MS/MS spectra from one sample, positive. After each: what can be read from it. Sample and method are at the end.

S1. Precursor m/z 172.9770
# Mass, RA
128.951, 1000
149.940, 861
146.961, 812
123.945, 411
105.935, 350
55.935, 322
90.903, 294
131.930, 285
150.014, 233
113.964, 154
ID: Reads as inorganic or metal-containing ion. It comes off at 0.4 min.

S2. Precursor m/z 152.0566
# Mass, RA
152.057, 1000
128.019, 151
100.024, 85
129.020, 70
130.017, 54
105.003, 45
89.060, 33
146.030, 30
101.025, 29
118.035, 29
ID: Ion formula C5H6N5O+; adduct and structure open. It comes off at 0.4 min.

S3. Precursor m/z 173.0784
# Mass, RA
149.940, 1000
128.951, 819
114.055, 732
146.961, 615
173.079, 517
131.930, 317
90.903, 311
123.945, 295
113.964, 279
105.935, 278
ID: Reads as inorganic or metal-containing ion. It comes off at 0.3 min.

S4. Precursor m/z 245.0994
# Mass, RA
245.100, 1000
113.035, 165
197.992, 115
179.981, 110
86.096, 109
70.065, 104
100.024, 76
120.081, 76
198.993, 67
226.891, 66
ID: Low-mass fragments fit 120.081 C8H10N+, 113.035 C4H5N2O2+, 86.096 C5H12N+, 70.065 C4H8N+. Commonly read as 120.081 (phenylalanine immonium), 86.096 (leucine or isoleucine immonium), 70.065 (proline immonium), though other structures fit. No formula scored well. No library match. It comes off at 0.4 min.

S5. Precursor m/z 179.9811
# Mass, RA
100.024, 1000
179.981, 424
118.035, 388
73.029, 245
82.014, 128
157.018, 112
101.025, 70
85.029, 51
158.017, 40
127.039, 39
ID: Neutral losses: SO3 to 100.024. No formula scored well. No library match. It comes off at 0.3 min.

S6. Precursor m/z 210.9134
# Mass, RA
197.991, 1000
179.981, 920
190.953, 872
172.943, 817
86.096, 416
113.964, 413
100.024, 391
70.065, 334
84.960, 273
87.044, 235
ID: Reads as inorganic or metal-containing ion. A better scan would help confirm this. It comes off at 0.3 min.

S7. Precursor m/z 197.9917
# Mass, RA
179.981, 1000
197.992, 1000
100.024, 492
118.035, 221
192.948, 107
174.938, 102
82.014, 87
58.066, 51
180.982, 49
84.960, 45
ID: Neutral losses: H2O to 179.981, SO3 to 118.035. No formula scored well. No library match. It comes off at 0.4 min.

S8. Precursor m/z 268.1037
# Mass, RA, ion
136.062, 1000, C5H6N5+
152.057, 274, C5H6N5O+
268.104, 102, C10H14N5O4+ (precursor)
137.046, 31, 
137.066, 24, 
73.029, 20, 
ID: [M+H]+ of C10H13N5O4; probably Adenosine, Nc1ncnc2c1ncn2C1OC(CO)C(O)C1O or a near isomer. It comes off at 0.4 min.
Ranked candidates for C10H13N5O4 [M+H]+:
0.41 Adenosine, Nc1ncnc2c1ncn2C1OC(CO)C(O)C1O
0.59 none of these

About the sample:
Source given for the study: environmental samples
MS platform: Q Exactive
Study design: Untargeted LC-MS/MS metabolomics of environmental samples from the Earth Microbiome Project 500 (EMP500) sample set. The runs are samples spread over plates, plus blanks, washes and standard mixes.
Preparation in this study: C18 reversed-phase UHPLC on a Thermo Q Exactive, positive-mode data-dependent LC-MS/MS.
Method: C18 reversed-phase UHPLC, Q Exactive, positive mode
Data set: EMP 500 Metabolomics
